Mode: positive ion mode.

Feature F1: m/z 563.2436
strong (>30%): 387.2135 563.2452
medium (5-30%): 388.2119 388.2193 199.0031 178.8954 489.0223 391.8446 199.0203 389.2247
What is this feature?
Likely formula C27H40O11 ([M+Na]+, ion C27H40NaO11+). This scan alone may not settle the call. Elutes at 382 s. Collision energy 15.
Annotated peaks: 199.0203 C6H8NaO6+; 387.2135 C21H32NaO5+; 563.2452 precursor
Structure candidates for C27H40O11 [M+Na]+, most likely first: Tetrahydroaldosterone-3-glucuronide, CC12CCC(OC3OC(C(=O)O)C(O)C(O)C3O)CC1CCC1C2C2CC3(C(O)O2)C(C(=O)CO)CCC13, p=15%; CC12CCC(O)CC1CCC1C2C(=O)CC2(C)C1CCC2(O)C(=O)COC1OC(C(=O)O)C(O)C(O)C1O, p=11%; something else, p=74%

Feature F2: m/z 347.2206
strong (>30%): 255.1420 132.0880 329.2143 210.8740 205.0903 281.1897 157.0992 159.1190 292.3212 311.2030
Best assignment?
Tentative composition C21H31O4+. Much of the strong signal is not assigned to this ion. Elutes at 383 s. Collision energy 15.

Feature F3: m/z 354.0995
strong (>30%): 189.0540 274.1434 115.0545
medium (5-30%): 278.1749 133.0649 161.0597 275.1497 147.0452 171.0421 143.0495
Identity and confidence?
Tentative composition C16H20NO6S+. Elutes at 383 s. Collision energy 15.
Annotated peaks: 115.0545 C9H7+; 133.0649 C9H9O+; 143.0495 C10H7O+; 147.0452 C9H7O2+; 161.0597 C10H9O2+; 189.0540 C11H9O3+; 274.1434 C16H20NO3+

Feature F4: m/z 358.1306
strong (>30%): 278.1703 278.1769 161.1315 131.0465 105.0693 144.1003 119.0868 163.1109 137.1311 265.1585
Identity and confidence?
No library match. Formula: undetermined. By mass alone: 119.0868 C9H11+. The spectrum may be mixed. Elutes at 384 s. Collision energy 15.

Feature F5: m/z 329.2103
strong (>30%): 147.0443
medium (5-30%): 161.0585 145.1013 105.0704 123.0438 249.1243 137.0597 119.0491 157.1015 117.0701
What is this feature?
Tentative composition C21H29O3+. Elutes at 384 s. Collision energy 15.
Annotated peaks: 105.0704 C8H9+; 117.0701 C9H9+; 119.0491 C8H7O+; 123.0438 C7H7O2+; 137.0597 C8H9O2+; 145.1013 C11H13+; 147.0443 C9H7O2+; 157.1015 C12H13+; 161.0585 C10H9O2+

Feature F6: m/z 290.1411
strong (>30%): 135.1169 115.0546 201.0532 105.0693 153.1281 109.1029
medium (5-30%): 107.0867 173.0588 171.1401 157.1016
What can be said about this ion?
Tentative composition C16H20NO4+. This scan alone may not settle the call. Elutes at 387 s. Collision energy 15.
Annotated peaks: 105.0693 C8H9+; 107.0867 C8H11+; 115.0546 C9H7+; 135.1169 C10H15+; 153.1281 C10H17O+; 157.1016 C12H13+; 173.0588 C11H9O2+; 201.0532 C12H9O3+

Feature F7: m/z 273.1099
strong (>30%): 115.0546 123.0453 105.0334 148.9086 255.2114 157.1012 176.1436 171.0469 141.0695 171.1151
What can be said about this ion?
Composition C14H18NaO4+; not identified further. This ion alone may not settle the call. Much of the strong signal is not assigned to this ion. Elutes at 387 s. Collision energy 15.

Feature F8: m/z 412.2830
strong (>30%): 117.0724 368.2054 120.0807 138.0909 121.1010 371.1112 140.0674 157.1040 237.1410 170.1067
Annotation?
Tentative composition C26H38NO3+. This scan alone may not settle the call. Much of the strong signal is not assigned to this ion. Elutes at 389 s. Collision energy 15.

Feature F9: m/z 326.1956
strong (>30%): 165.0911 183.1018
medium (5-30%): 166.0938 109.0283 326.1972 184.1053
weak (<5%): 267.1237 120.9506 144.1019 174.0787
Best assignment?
Tentative composition C17H28NO5+. Elutes at 391 s. Collision energy 15.
Annotated peaks: 109.0283 C6H5O2+; 144.1019 C7H14NO2+; 165.0911 C10H13O2+; 183.1018 C10H15O3+; 267.1237 C14H19O5+; 326.1972 precursor

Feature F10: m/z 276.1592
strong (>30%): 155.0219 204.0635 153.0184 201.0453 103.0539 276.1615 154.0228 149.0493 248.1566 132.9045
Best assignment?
Tentative composition C16H22NO3+. Much of the strong signal is not assigned to this ion. Elutes at 392 s. Collision energy 15.

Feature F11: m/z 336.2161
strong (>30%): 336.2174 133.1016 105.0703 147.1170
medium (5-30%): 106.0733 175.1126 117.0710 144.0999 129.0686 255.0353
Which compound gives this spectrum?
Tentative composition C19H30NO4+. Elutes at 393 s. Collision energy 15.

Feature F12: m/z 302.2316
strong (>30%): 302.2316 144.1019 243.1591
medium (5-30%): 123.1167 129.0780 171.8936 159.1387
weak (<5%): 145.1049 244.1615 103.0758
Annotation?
Probably CAR 9:0, C16H31NO4, as [M+H]+. Elutes at 395 s. Collision energy 15.
Annotated peaks: 103.0758 C5H11O2+; 123.1167 C9H15+; 144.1019 C7H14NO2+; 159.1387 C9H19O2+; 243.1591 C13H23O4+; 302.2316 precursor

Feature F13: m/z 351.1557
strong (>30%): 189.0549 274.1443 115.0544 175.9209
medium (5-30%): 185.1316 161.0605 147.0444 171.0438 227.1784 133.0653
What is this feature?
Tentative composition C20H24NaO4+. This ion alone may not settle the call. Elutes at 395 s. Collision energy 15.
Annotated peaks: 115.0544 C9H7+; 133.0653 C9H9O+; 147.0444 C9H7O2+; 161.0605 C10H9O2+; 171.0438 C11H7O2+; 189.0549 C11H9O3+

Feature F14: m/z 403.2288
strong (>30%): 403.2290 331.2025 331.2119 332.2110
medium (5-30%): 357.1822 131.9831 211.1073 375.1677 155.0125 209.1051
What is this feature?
Tentative composition C18H36NaO8+. This scan alone may not settle the call. Elutes at 396 s. Collision energy 15.

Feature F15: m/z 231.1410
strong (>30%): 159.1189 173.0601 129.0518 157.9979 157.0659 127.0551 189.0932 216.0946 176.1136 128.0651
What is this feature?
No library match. Formula: undetermined. Mass differences fit C3H6 to 189.0932. Elutes at 400 s. Collision energy 15.

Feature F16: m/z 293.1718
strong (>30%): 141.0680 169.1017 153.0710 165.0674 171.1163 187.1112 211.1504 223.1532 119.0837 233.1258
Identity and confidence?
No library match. Formula: undetermined. Elutes at 400 s. Collision energy 15.

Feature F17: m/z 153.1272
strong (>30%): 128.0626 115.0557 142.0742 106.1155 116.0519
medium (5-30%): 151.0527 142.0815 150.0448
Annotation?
Tentative composition C10H17O+. Much of the strong signal is not assigned to this ion. Elutes at 401 s. Collision energy 15.

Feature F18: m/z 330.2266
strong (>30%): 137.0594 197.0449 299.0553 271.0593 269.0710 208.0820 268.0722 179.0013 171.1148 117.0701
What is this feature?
Tentative composition C17H32NO5+. This ion alone may not settle the call. Much of the strong signal is not assigned to this ion. Elutes at 401 s. Collision energy 15.

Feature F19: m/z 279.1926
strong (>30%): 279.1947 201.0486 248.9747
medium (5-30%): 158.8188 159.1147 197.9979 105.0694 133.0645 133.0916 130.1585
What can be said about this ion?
Tentative composition C17H27O3+. The call may need more than this one scan. Elutes at 403 s. Collision energy 15.

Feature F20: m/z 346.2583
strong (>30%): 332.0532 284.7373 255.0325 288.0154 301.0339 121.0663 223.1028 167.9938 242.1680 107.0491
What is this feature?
Tentative composition C18H36NO5+. This ion alone may not settle the call. Much of the strong signal is not assigned to this ion. Elutes at 404 s. Collision energy 15.

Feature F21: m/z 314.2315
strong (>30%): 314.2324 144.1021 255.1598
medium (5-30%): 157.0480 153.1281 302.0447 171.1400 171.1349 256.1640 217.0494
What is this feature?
Tentative composition C17H32NO4+. This scan alone may not settle the call. Elutes at 404 s. Collision energy 15.
Annotated peaks: 144.1021 C7H14NO2+; 153.1281 C10H17O+; 255.1598 C14H23O4+; 314.2324 precursor

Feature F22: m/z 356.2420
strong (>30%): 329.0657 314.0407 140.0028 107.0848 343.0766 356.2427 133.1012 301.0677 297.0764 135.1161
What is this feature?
Tentative composition C19H34NO5+. This ion alone may not settle the call. Much of the strong signal is not assigned to this ion. Elutes at 405 s. Collision energy 15.

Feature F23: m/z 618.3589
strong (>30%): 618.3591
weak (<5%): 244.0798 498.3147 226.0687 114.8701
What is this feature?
Tentatively CC(=O)NC1C(OC2CCC3(C)C(C2)CC(O)C2C3CCC3(C)C(C(C)CCC(=O)O)CCC23)OC(CO)C(O)C1O or a related isomer (C32H53NO9, [M+Na]+). Elutes at 406 s. Collision energy 15.
Annotated peaks: 226.0687 C8H13NNaO5+; 618.3591 precursor
Structure candidates for C32H53NO9 [M+Na]+, most likely first: CC(=O)NC1C(OC2CCC3(C)C(C2)CC(O)C2C3CCC3(C)C(C(C)CCC(=O)O)CCC23)OC(CO)C(O)C1O, p=12%; CC(=O)NC1C(OC2CC3C4CCC(C(C)CCC(=O)O)C4(C)CCC3C3(C)CCC(O)CC23)OC(CO)C(O)C1O, p=11%; CC(=O)NC1C(OC2CCC3(C)C(CCC4C3CC(O)C3(C)C(C(C)CCC(=O)O)CCC43)C2)OC(CO)C(O)C1O, p=9%; CC(=O)NC1C(OC2CC3CC(O)CCC3(C)C3CCC4(C)C(C(C)CCC(=O)O)CCC4C23)OC(CO)C(O)C1O, p=6%; CC(=O)NC1C(OC2CCC3(C)C(C2)C(O)CC2C4CCC(C(C)CCC(=O)O)C4(C)CCC23)OC(CO)C(O)C1O, p=5%; something else, p=57%

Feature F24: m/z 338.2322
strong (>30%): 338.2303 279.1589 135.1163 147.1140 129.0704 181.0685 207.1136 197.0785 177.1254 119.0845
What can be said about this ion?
Tentative composition C19H32NO4+. This scan alone may not settle the call. Much of the strong signal is not assigned to this ion. Elutes at 407 s. Collision energy 15.

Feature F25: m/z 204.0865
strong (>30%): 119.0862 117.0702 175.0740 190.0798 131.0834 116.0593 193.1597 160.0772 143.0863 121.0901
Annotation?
Tentative composition C8H14NO5+. This scan alone may not settle the call. Much of the strong signal is not assigned to this ion. Elutes at 408 s. Collision energy 15.

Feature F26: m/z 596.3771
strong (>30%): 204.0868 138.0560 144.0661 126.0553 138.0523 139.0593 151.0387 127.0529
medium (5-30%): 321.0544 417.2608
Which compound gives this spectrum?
Tentatively CC(=O)NC1C(OC2CC3C4CCC(C(C)CCC(=O)O)C4(C)CCC3C3(C)CCC(O)CC23)OC(CO)C(O)C1O or a related isomer (C32H53NO9, [M+H]+). This scan alone may not settle the call. Elutes at 409 s. Collision energy 15.
Annotated peaks: 126.0553 C6H8NO2+; 138.0560 C7H8NO2+; 139.0593 C4H11O5+; 144.0661 C6H10NO3+; 151.0387 C8H7O3+; 204.0868 C8H14NO5+; 417.2608 C25H37O5+
Structure candidates for C32H53NO9 [M+H]+, most likely first: CC(=O)NC1C(OC2CC3C4CCC(C(C)CCC(=O)O)C4(C)CCC3C3(C)CCC(O)CC23)OC(CO)C(O)C1O, p=10%; CC(=O)NC1C(OC2CCC3(C)C(C2)CC(O)C2C3CCC3(C)C(C(C)CCC(=O)O)CCC23)OC(CO)C(O)C1O, p=7%; CC(=O)NC1C(OC2CC3CC(O)CCC3(C)C3CCC4(C)C(C(C)CCC(=O)O)CCC4C23)OC(CO)C(O)C1O, p=5%; CC(=O)NC1C(OC2CCC3(C)C(CCC4C3CC(O)C3(C)C(C(C)CCC(=O)O)CCC43)C2)OC(CO)C(O)C1O, p=5%; CC(=O)NC1C(OC2CCC3(C)C(C2)C(O)CC2C4CCC(C(C)CCC(=O)O)C4(C)CCC23)OC(CO)C(O)C1O, p=3%; something else, p=70%

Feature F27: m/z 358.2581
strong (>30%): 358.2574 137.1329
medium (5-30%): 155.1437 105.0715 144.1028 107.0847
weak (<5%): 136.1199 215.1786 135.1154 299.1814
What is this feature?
Likely formula C19H35NO5 ([M+H]+, ion C19H36NO5+). This scan alone may not settle the call. Elutes at 411 s. Collision energy 15.
Annotated peaks: 107.0847 C8H11+; 137.1329 C10H17+; 144.1028 C7H14NO2+; 155.1437 C10H19O+; 215.1786 C16H23+; 358.2574 precursor

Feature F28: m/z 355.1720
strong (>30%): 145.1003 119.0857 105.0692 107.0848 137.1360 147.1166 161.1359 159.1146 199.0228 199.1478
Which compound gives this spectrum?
Likely formula C16H28O7 ([M+Na]+, ion C16H28NaO7+). This scan alone may not settle the call. Elutes at 411 s. Collision energy 15.
Annotated peaks: 105.0692 C8H9+; 107.0848 C8H11+; 119.0857 C9H11+; 147.1166 C11H15+; 199.0228 C6H8NaO6+; 199.1478 C15H19+
Structure candidates for C16H28O7 [M+Na]+, most likely first: CC1CCC(C(C)C)C(OC2OC(C(=O)O)C(O)C(O)C2O)C1, p=23%; something else, p=77%

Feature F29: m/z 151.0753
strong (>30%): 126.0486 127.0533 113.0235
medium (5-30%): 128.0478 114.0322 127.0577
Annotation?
Tentative composition C9H11O2+. Much of the strong signal is not assigned to this ion. Elutes at 412 s. Collision energy 15.

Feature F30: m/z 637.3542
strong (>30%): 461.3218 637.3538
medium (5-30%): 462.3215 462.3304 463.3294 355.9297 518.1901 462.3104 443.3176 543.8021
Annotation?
Tentative composition C32H54NaO11+. This scan alone may not settle the call. Elutes at 413 s. Collision energy 15.
Annotated peaks: 443.3176 C28H43O4+; 461.3218 C26H46NaO5+; 463.3294 C24H47O8+; 637.3538 precursor

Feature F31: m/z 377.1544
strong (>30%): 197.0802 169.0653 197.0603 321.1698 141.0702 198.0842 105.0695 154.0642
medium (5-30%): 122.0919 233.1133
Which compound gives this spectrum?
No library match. Formula: undetermined. By mass alone: 141.0702 C11H9+. Elutes at 413 s. Collision energy 15.

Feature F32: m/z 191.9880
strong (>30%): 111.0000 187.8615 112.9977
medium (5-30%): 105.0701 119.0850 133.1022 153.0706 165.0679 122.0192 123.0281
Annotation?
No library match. Formula: undetermined. Elutes at 415 s. Collision energy 15.

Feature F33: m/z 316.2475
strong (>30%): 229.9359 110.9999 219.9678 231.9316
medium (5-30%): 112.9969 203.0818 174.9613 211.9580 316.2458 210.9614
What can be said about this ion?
Tentative composition C17H34NO4+. Much of the strong signal is not assigned to this ion. Elutes at 416 s. Collision energy 15.

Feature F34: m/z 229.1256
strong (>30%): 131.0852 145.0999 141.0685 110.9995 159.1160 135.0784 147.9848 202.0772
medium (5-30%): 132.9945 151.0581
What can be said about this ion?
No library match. Formula: undetermined. Elutes at 416 s. Collision energy 15.

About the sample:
Acquired on: Waters SYNAPT G2-S
